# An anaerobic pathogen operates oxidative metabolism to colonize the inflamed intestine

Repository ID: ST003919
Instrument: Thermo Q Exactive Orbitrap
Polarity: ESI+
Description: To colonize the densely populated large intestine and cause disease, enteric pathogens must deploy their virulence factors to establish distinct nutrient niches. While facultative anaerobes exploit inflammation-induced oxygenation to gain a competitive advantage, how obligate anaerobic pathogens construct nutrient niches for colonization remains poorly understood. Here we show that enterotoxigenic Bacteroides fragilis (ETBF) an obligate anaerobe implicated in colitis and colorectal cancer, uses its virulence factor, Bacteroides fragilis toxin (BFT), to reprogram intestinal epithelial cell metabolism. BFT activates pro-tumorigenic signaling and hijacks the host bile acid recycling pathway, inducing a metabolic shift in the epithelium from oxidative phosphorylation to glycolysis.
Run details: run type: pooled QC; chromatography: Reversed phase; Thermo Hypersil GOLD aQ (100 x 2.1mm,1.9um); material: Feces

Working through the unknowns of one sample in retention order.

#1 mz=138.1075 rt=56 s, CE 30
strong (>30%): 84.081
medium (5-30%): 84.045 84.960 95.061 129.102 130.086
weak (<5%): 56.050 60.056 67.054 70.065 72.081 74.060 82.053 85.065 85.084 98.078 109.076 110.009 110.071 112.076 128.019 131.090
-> Not annotated. The spectrum may be mixed.

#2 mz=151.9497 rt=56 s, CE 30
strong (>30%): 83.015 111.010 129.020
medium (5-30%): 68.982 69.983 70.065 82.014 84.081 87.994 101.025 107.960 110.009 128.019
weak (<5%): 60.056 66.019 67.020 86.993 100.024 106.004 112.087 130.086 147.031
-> No confident match or formula. The spectrum may be mixed.

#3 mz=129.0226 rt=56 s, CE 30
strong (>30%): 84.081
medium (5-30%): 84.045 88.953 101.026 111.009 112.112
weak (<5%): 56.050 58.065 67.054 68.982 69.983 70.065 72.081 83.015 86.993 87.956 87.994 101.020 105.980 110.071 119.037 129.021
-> Unknown.

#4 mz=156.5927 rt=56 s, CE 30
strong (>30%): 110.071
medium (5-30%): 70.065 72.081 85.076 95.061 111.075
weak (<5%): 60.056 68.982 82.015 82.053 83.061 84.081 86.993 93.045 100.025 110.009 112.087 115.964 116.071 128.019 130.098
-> Unassigned. The spectrum may be mixed.

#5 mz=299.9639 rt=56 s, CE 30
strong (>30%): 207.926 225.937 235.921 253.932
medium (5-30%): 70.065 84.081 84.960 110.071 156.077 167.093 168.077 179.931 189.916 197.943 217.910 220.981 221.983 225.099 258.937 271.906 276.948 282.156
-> Likely inorganic or metal-containing ion.

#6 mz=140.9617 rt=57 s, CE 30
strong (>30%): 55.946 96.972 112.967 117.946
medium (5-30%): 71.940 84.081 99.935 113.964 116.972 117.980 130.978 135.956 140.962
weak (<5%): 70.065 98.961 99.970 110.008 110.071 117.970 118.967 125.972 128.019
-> Likely inorganic or metal-containing ion. The spectrum may be mixed.

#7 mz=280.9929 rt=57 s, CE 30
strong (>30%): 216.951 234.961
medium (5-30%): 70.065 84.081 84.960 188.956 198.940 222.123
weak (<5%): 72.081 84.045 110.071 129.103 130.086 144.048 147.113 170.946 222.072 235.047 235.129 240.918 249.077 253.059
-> Fragments with one fitting formula: 70.065 C4H8N+.

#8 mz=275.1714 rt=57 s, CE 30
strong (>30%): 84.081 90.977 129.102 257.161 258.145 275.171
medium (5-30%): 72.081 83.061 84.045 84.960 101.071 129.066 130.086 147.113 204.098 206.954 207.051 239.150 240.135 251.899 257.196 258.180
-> [M+H]+ of C11H22N4O4; a weak lead is Gln-Lys, NCCCCC(NC(=O)C(N)CCC(N)=O)C(=O)O or something close to it. Likely class: Carboxylic acids and derivatives.
Ranked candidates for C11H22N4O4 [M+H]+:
- Gln-Lys, NCCCCC(NC(=O)C(N)CCC(N)=O)C(=O)O: 60%
- Lys-Gln, NCCCCC(N)C(=O)NC(CCC(N)=O)C(=O)O: 4%
- something else: 36%
Peaks:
- 275.171: C11H23N4O4+ precursor
- 258.145: C11H20N3O4+ (NH3 lost)
- 257.161: C11H21N4O3+ (H2O lost)
- 240.135: C11H18N3O3+ (H2O + NH3 lost)
- 239.150: C11H19N4O2+ (2 H2O lost)
- 204.098: C7H14N3O4+ (C4H9N lost)
- 147.113: C6H15N2O2+
- 130.086: C6H12NO2+
- 129.102: C6H13N2O+
- 129.066: C5H9N2O2+
- 101.071: C4H9N2O+
- 84.081: C5H10N+
- 84.045: C4H6NO+
- 83.061: C4H7N2+
- 72.081: C4H10N+

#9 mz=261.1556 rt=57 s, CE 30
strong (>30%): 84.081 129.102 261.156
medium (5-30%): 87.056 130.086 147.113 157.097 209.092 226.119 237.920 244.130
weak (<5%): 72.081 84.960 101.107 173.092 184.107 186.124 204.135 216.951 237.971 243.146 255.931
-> [M+H]+ of C10H20N4O4; a weak lead is glycylglycyllysine, NCCCCC(NC(=O)CNC(=O)CN)C(=O)O or something close to it.
Ranked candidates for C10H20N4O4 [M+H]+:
- glycylglycyllysine, NCCCCC(NC(=O)CNC(=O)CN)C(=O)O: 54%
- Asparaginyl-Lysine, NCCCCC(NC(=O)C(N)CC(N)=O)C(=O)O: 12%
- something else: 34%
Peaks:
- 261.156: C10H21N4O4+ precursor
- 244.130: C10H18N3O4+ (NH3 lost)
- 243.146: C10H19N4O3+ (H2O lost)
- 226.119: C10H16N3O3+ (H2O + NH3 lost)
- 204.135: C8H18N3O3+ (C2H3NO lost)
- 186.124: C8H16N3O2+ (C2H5NO2 lost)
- 184.107: C8H14N3O2+ (C2H7NO2 lost)
- 173.092: C7H13N2O3+ (C3H8N2O lost)
- 157.097: C7H13N2O2+
- 147.113: C6H15N2O2+
- 130.086: C6H12NO2+
- 129.102: C6H13N2O+
- 101.107: C5H13N2+
- 87.056: C3H7N2O+
- 84.081: C5H10N+
- 72.081: C4H10N+

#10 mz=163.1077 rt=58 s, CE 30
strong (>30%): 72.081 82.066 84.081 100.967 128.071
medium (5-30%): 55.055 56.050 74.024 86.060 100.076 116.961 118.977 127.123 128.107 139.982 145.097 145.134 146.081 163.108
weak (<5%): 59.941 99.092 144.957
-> Ion C6H15N2O3+, likely [M+H]+ of C6H14N2O3; structure open. Likely class: Carboxylic acids and derivatives.
Peaks:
- 163.108: C6H15N2O3+ precursor
- 146.081: C6H12NO3+ (NH3 lost)
- 145.097: C6H13N2O2+ (H2O lost)
- 128.071: C6H10NO2+ (H2O + NH3 lost)
- 100.076: C5H10NO+ (CH5NO2 lost)
- 86.060: C4H8NO+ (C2H7NO2 lost)
- 84.081: C5H10N+ (CH5NO3 lost)
- 82.066: C5H8N+ (CH7NO3 lost)
- 74.024: C2H4NO2+ (C4H11NO lost)
- 72.081: C4H10N+ (C2H5NO3 lost)
- 56.050: C3H6N+
- 55.055: C4H7+

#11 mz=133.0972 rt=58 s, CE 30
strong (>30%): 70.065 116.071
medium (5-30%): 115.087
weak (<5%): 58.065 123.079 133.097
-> Likely Ornithine, NCCCC(N)C(=O)O (C5H12N2O2, [M+H]+). Likely class: Carboxylic acids and derivatives.
Ranked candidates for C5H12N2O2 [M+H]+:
- Ornithine, NCCCC(N)C(=O)O: 83%
- something else: 17%
Peaks:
- 133.097: C5H13N2O2+ precursor
- 116.071: C5H10NO2+ (NH3 lost)
- 115.087: C5H11N2O+ (H2O lost)
- 70.065: C4H8N+ (CH5NO2 lost)

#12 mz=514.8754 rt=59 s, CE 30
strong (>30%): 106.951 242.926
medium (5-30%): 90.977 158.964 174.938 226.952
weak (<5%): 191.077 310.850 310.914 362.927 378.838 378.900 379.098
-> Likely inorganic or metal-containing ion.

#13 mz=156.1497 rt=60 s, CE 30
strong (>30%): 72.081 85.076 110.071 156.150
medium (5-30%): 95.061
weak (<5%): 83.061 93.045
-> Ion C8H18N3+, likely [M+H]+ of C8H17N3; structure open. The spectrum may be mixed.
Peaks:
- 156.150: C8H18N3+ precursor
- 85.076: C4H9N2+ (C4H9N lost)
- 72.081: C4H10N+ (C4H8N2 lost)

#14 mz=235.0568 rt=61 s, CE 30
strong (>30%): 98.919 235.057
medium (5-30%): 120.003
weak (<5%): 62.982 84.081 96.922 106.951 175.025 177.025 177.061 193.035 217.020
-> Ion formula C6H13KN4NaO2+; adduct and structure open. This ion alone may not settle the call.

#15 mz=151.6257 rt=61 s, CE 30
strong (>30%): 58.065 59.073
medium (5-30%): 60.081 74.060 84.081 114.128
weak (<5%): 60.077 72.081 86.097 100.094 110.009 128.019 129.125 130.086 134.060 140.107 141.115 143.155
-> Likely multiply charged ion. This ion alone may not settle the call.
